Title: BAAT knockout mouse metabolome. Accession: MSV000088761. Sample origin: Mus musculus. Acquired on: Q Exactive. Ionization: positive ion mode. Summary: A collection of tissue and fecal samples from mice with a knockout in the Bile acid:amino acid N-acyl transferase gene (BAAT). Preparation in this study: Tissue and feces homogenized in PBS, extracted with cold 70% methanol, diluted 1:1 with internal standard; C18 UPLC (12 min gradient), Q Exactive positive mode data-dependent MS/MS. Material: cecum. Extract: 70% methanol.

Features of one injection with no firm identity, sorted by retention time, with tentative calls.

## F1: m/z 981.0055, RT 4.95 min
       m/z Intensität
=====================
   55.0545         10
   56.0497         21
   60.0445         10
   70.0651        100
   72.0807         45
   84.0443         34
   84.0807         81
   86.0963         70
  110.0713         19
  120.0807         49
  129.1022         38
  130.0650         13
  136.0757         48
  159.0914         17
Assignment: Fragments with one fitting formula: 159.0914 C10H11N2+, 136.0757 C8H10NO+, 130.0650 C9H8N+, 129.1022 C6H13N2O+, 120.0807 C8H10N+, 110.0713 C5H8N3+, 86.0963 C5H12N+, 84.0807 C5H10N+, 84.0443 C4H6NO+, 72.0807 C4H10N+, 70.0651 C4H8N+, 60.0445 C2H6NO+, 56.0497 C3H6N+, 55.0545 C4H7+.

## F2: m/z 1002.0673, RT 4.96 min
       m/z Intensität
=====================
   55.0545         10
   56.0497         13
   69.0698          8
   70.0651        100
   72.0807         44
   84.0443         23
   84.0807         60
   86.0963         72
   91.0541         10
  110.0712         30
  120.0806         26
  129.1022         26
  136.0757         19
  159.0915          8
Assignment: Fragments with one fitting formula: 159.0915 C10H11N2+, 136.0757 C8H10NO+, 129.1022 C6H13N2O+, 120.0806 C8H10N+, 110.0712 C5H8N3+, 91.0541 C7H7+, 86.0963 C5H12N+, 84.0807 C5H10N+, 84.0443 C4H6NO+, 72.0807 C4H10N+, 70.0651 C4H8N+, 69.0698 C5H9+, 56.0497 C3H6N+, 55.0545 C4H7+.

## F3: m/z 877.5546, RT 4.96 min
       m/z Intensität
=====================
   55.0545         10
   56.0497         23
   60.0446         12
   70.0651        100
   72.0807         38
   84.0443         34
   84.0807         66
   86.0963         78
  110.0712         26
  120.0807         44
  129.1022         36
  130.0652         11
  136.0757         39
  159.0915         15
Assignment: Fragments with one fitting formula: 159.0915 C10H11N2+, 136.0757 C8H10NO+, 130.0652 C9H8N+, 129.1022 C6H13N2O+, 120.0807 C8H10N+, 110.0712 C5H8N3+, 86.0963 C5H12N+, 84.0807 C5H10N+, 84.0443 C4H6NO+, 72.0807 C4H10N+, 70.0651 C4H8N+, 60.0446 C2H6NO+, 56.0497 C3H6N+, 55.0545 C4H7+.
